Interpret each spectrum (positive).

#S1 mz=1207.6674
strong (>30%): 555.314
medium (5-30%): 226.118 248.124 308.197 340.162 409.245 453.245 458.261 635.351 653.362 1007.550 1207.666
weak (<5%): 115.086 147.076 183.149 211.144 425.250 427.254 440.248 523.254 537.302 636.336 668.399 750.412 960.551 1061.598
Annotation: Tentative composition C54H91N14O17+. Some main peaks are unassigned, so the spectrum may be mixed. It comes off at 260 s.

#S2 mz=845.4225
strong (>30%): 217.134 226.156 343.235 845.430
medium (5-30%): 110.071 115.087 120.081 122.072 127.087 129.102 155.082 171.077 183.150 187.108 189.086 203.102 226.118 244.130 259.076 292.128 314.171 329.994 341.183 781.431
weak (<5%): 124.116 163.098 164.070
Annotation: Low-mass fragments fit 171.077 C7H11N2O3+, 163.098 C8H11N4+, 155.082 C7H11N2O2+, 129.102 C6H13N2O+, 127.087 C6H11N2O+, 122.072 C6H8N3+, 120.081 C8H10N+, 115.087 C5H11N2O+, 110.071 C5H8N3+. It comes off at 259 s.

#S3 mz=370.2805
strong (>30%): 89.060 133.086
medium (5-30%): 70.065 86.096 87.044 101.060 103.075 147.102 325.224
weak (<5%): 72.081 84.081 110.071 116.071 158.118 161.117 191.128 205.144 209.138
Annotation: Tentative composition C17H40NO7+. Confidence 0.77. It comes off at 259 s.
Peaks:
m/z 87.044 C4H7O2+
m/z 89.060 C4H9O2+
m/z 101.060 C5H9O2+
m/z 103.075 C5H11O2+
m/z 147.102 C7H15O3+
m/z 325.224 C15H33O7+ (C2H7N lost)

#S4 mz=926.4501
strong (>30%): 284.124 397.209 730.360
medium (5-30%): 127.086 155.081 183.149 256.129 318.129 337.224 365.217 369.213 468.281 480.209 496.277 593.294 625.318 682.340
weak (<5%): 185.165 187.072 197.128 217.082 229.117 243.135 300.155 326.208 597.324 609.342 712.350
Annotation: Tentative composition C40H64N9O16+. Confidence 0.56. It comes off at 261 s.
Peaks:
m/z 127.086 C6H11N2O+
m/z 155.081 C7H11N2O2+
m/z 183.149 C10H19N2O+
m/z 217.082 C8H13N2O5+
m/z 256.129 C11H18N3O4+
m/z 300.155 C13H22N3O5+
m/z 318.129 C12H20N3O7+

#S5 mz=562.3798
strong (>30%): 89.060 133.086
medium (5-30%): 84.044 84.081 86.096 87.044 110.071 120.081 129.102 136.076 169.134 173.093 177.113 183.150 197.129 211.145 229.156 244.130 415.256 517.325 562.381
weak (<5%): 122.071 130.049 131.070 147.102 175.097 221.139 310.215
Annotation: The ion is C25H56NO12+. Likely class: Organooxygen compounds. This scan alone may not settle the call. Confidence 0.96. It comes off at 260 s.
Peaks:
m/z 87.044 C4H7O2+
m/z 89.060 C4H9O2+
m/z 131.070 C6H11O3+
m/z 175.097 C8H15O4+
m/z 177.113 C8H17O4+
m/z 562.381 C25H56NO12+ precursor

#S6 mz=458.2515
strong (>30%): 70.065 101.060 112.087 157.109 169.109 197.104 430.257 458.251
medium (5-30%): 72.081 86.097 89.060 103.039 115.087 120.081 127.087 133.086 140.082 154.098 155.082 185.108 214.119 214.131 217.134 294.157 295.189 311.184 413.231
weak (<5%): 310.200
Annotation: Tentative composition C22H32N7O4+. Confidence 0.80. It comes off at 263 s.
Ranked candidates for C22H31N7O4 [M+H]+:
N=C(N)NCCCC1NC(=O)CNC(=O)C2CCCN2C(=O)C(Cc2ccccc2)NC1=O (in silico), p=0.08
N=C(N)NCCCC1NC(=O)C(Cc2ccccc2)NC(=O)C2CCCN2C(=O)CNC1=O (in silico), p=0.04
none of these, p=0.88
Peaks:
m/z 70.065 C4H8N+
m/z 72.081 C4H10N+
m/z 86.097 C5H12N+
m/z 101.060 C5H9O2+
m/z 103.039 C4H7O3+
m/z 112.087 C5H10N3+
m/z 115.087 C5H11N2O+
m/z 120.081 C8H10N+
m/z 127.087 C6H11N2O+
m/z 140.082 C6H10N3O+
m/z 154.098 C7H12N3O+
m/z 155.082 C7H11N2O2+
m/z 157.109 C6H13N4O+
m/z 169.109 C7H13N4O+
m/z 185.108 C12H13N2+
m/z 197.104 C8H13N4O2+
m/z 214.119 C9H16N3O3+
m/z 217.134 C13H17N2O+
m/z 294.157 C13H20N5O3+ (C9H12N2O lost)
m/z 310.200 C13H24N7O2+ (C9H8O2 lost)
m/z 311.184 C13H23N6O3+ (C9H9NO lost)
m/z 413.231 C21H29N6O3+ (CH3NO lost)
m/z 430.257 C21H32N7O3+ (CO lost)
m/z 458.251 C22H32N7O4+ precursor

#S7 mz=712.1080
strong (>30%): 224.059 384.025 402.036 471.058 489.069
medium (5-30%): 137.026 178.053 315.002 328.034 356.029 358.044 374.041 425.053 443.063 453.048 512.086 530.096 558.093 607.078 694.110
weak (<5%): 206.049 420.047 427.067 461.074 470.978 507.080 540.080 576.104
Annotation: Ranked ion formulas (unconfirmed): C20H31N3O23P+, score 0.16. It comes off at 264 s.

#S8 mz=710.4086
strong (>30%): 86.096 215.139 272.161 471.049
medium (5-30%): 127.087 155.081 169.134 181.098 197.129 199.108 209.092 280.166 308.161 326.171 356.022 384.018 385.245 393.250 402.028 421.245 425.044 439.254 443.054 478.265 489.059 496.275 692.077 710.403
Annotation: Tentatively CC(C)CC(NC(=O)C(NC(=O)C1CCCN1C(=O)C(N)CCC(=O)O)C(C)C)C(=O)NCC(=O)N1CCCC1C(=O)NC(C(=O)O)C(C)C or a related isomer (C33H55N7O10, [M+H]+). Confidence 0.57. It comes off at 262 s.
Ranked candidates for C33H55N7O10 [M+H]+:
CC(C)CC(NC(=O)C(NC(=O)C1CCCN1C(=O)C(N)CCC(=O)O)C(C)C)C(=O)NCC(=O)N1CCCC1C(=O)NC(C(=O)O)C(C)C, p=0.57
none of these, p=0.43
Peaks:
m/z 86.096 C5H12N+
m/z 127.087 C6H11N2O+
m/z 155.081 C7H11N2O2+
m/z 169.134 C9H17N2O+
m/z 181.098 C9H13N2O2+
m/z 197.129 C10H17N2O2+
m/z 199.108 C9H15N2O3+
m/z 209.092 C10H13N2O3+
m/z 215.139 C10H19N2O3+
m/z 280.166 C14H22N3O3+
m/z 326.171 C15H24N3O5+
m/z 356.022 C9H6N7O9+
m/z 496.275 C23H38N5O7+
m/z 710.403 C33H56N7O10+ precursor

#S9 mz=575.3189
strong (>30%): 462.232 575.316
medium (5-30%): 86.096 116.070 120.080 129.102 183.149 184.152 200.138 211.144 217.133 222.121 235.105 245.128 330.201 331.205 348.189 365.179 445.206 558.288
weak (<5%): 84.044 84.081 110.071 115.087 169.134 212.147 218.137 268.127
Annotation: Likely formula C26H44N6O7 ([M+Na]+, ion C26H44N6NaO7+). This ion alone may not settle the call. Confidence 0.73. It comes off at 261 s.
Peaks:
m/z 84.044 C4H6NO+
m/z 84.081 C5H10N+
m/z 86.096 C5H12N+
m/z 110.071 C5H8N3+
m/z 116.070 C5H10NO2+
m/z 120.080 C8H10N+
m/z 129.102 C6H13N2O+
m/z 169.134 C9H17N2O+
m/z 183.149 C10H19N2O+
m/z 211.144 C11H19N2O2+
m/z 217.133 C13H17N2O+
m/z 222.121 C9H17N3NaO2+
m/z 235.105 C10H16N2NaO3+
m/z 245.128 C14H17N2O2+
m/z 268.127 C10H19N3NaO4+
m/z 330.201 C13H29N3NaO5+
m/z 445.206 C20H30N4NaO6+ (C6H14N2O lost)
m/z 462.232 C20H33N5NaO6+ (C6H11NO lost)
m/z 558.288 C26H41N5NaO7+ (NH3 lost)
m/z 575.316 C26H44N6NaO7+ precursor

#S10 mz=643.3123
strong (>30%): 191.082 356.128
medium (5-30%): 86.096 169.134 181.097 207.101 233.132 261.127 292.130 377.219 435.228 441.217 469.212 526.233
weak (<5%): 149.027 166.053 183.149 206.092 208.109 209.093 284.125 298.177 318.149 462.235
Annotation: Low-mass fragments fit 169.134 C9H17N2O+, 86.096 C5H12N+. It comes off at 260 s.

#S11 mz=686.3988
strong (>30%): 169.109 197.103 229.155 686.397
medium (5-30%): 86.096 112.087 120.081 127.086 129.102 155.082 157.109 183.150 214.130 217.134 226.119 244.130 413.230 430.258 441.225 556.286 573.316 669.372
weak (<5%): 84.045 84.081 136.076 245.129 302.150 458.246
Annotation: Tentatively CCC(C)C(NC(=O)C1CCCN1C(=O)C(Cc1ccccc1)NC(=O)C1CCCN1C(=O)CNC(=O)C(N)CCCNC(=N)N)C(=O)O or a related isomer (C33H51N9O7, [M+H]+). Confidence 0.67. It comes off at 263 s.
Ranked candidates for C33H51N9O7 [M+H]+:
CCC(C)C(NC(=O)C1CCCN1C(=O)C(Cc1ccccc1)NC(=O)C1CCCN1C(=O)CNC(=O)C(N)CCCNC(=N)N)C(=O)O, p=0.67
none of these, p=0.33
Peaks:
m/z 84.045 C4H6NO+
m/z 84.081 C5H10N+
m/z 86.096 C5H12N+
m/z 112.087 C5H10N3+
m/z 120.081 C8H10N+
m/z 127.086 C6H11N2O+
m/z 129.102 C6H13N2O+
m/z 136.076 C8H10NO+
m/z 155.082 C7H11N2O2+
m/z 157.109 C6H13N4O+
m/z 169.109 C7H13N4O+
m/z 183.150 C10H19N2O+
m/z 197.103 C8H13N4O2+
m/z 214.130 C8H16N5O2+
m/z 217.134 C13H17N2O+
m/z 226.119 C10H16N3O3+
m/z 229.155 C11H21N2O3+
m/z 245.129 C14H17N2O2+
m/z 302.150 C16H20N3O3+
m/z 441.225 C22H29N6O4+
m/z 458.246 C17H32N9O6+
m/z 556.286 C27H38N7O6+ (C6H14N2O lost)
m/z 669.372 C33H49N8O7+ (NH3 lost)
m/z 686.397 C33H52N9O7+ precursor

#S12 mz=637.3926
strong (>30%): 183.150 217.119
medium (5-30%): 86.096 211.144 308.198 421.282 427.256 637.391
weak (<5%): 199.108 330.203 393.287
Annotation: Tentative composition C28H59O15+. The selected precursor is its M+2 isotope peak. It comes off at 263 s.

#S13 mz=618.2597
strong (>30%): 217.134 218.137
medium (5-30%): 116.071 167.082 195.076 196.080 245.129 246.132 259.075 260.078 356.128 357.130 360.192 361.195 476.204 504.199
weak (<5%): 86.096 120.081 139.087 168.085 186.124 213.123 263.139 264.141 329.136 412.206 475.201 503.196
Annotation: Likely formula C29H39N5O8S ([M+H]+, ion C29H40N5O8S+). Likely class: Polypeptides. This scan alone may not settle the call. Confidence 0.85. It comes off at 263 s.
Ranked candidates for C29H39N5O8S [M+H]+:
CS(=O)CCC(NC(=O)C1CCC(=O)N1)C(=O)N1CCCC1C(=O)NC(Cc1ccccc1)C(=O)N1CCCC1C(=O)O (in silico), p=0.10
none of these, p=0.90
Peaks:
m/z 86.096 C5H12N+
m/z 116.071 C5H10NO2+
m/z 139.087 C7H11N2O+
m/z 167.082 C8H11N2O2+
m/z 186.124 C8H16N3O2+
m/z 195.076 C9H11N2O3+
m/z 217.134 C13H17N2O+
m/z 245.129 C14H17N2O2+
m/z 246.132 C15H20NS+
m/z 263.139 C14H19N2O3+
m/z 356.128 C15H22N3O5S+
m/z 357.130 C15H21N2O8+
m/z 475.201 C23H31N4O5S+ (C6H9NO3 lost)
m/z 476.204 C23H30N3O8+ (C6H10N2S lost)
m/z 504.199 C27H28N4O6+•

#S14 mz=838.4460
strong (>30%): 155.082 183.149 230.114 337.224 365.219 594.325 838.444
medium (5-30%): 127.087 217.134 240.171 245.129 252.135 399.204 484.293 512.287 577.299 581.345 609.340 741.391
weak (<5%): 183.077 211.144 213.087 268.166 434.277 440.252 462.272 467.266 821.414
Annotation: Tentatively CCC(C)C(NC(=O)C1CCCN1C(=O)CNC(=O)C1CCCN1C(=O)C(Cc1ccccc1)NC(=O)C1CCCN1)C(=O)N1CCCC1C(=O)NC(CC(N)=O)C(=O)O or a related isomer (C41H59N9O10, [M+H]+). Likely class: Peptidomimetics. Confidence 0.50. It comes off at 262 s.
Ranked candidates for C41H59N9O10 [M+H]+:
CCC(C)C(NC(=O)C1CCCN1C(=O)CNC(=O)C1CCCN1C(=O)C(Cc1ccccc1)NC(=O)C1CCCN1)C(=O)N1CCCC1C(=O)NC(CC(N)=O)C(=O)O, p=0.50
CC(C)CC(NC(=O)C1CCCN1C(=O)CNC(=O)C1CCCN1C(=O)C(Cc1ccccc1)NC(=O)C1CCCN1)C(=O)N1CCCC1C(=O)NC(CC(N)=O)C(=O)O (in silico), p=0.05
none of these, p=0.45
Peaks:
m/z 127.087 C6H11N2O+
m/z 155.082 C7H11N2O2+
m/z 183.149 C10H19N2O+
m/z 211.144 C11H19N2O2+
m/z 217.134 C13H17N2O+
m/z 240.171 C12H22N3O2+
m/z 245.129 C14H17N2O2+
m/z 252.135 C12H18N3O3+
m/z 337.224 C17H29N4O3+
m/z 594.325 C27H44N7O8+
m/z 741.391 C36H53N8O9+ (C5H7NO lost)
m/z 838.444 C41H60N9O10+ precursor

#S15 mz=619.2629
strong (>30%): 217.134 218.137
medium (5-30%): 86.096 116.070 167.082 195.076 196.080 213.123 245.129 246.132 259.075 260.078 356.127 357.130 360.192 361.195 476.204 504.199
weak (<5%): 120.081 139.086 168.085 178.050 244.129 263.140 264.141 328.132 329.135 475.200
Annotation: Likely formula C29H39N5O8S ([M+H]+, ion C29H40N5O8S+). Likely class: Polypeptides. The selected precursor is its M+1 isotope peak. Confidence 0.84. It comes off at 257 s.

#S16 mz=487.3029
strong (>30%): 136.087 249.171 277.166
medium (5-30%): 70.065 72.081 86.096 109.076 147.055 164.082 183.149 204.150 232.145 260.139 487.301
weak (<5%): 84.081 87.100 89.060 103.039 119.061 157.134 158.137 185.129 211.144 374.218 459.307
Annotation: Low-mass fragments fit 136.087 C7H10N3+, 109.076 C6H9N2+, 86.096 C5H12N+, 72.081 C4H10N+, 70.065 C4H8N+. It comes off at 258 s.

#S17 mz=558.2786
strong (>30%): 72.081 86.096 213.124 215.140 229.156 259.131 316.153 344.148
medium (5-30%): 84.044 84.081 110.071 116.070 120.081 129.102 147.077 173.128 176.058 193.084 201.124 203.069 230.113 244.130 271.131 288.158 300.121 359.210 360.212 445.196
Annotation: Low-mass fragments fit 173.128 C8H17N2O2+, 147.077 C5H11N2O3+, 129.102 C6H13N2O+, 120.081 C8H10N+, 116.070 C5H10NO2+, 110.071 C5H8N3+, 86.096 C5H12N+, 84.081 C5H10N+, 84.044 C4H6NO+, 72.081 C4H10N+. It comes off at 259 s.

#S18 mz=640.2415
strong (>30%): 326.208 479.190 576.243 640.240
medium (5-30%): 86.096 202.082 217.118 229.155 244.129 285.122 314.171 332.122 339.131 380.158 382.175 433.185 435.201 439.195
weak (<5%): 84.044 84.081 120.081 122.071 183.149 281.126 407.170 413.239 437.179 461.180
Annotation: Likely formula C29H39N5O8S ([M+Na]+, ion C29H39N5NaO8S+). This scan alone may not settle the call. Confidence 0.89. It comes off at 259 s.
Peaks:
m/z 86.096 C5H12N+
m/z 202.082 C7H12N3O4+
m/z 217.118 C9H17N2O4+
m/z 229.155 C11H21N2O3+
m/z 244.129 C10H18N3O4+
m/z 326.208 C16H28N3O4+
m/z 576.243 C28H35N5NaO7+ (CH4OS lost)
m/z 640.240 C29H39N5NaO8S+ precursor

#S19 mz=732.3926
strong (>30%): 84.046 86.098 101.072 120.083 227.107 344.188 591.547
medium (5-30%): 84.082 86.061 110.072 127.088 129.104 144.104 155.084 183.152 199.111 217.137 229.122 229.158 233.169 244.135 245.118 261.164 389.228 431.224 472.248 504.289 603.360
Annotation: Tentative composition C33H55N7NaO10+. This ion alone may not settle the call. It comes off at 259 s.

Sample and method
Organism or sample type: Escherichia coli
MS platform: Orbitrap ID-X
Sample metadata: extract: XAD resin; method: Orbitrap ID-X LC-MS/MS
Project: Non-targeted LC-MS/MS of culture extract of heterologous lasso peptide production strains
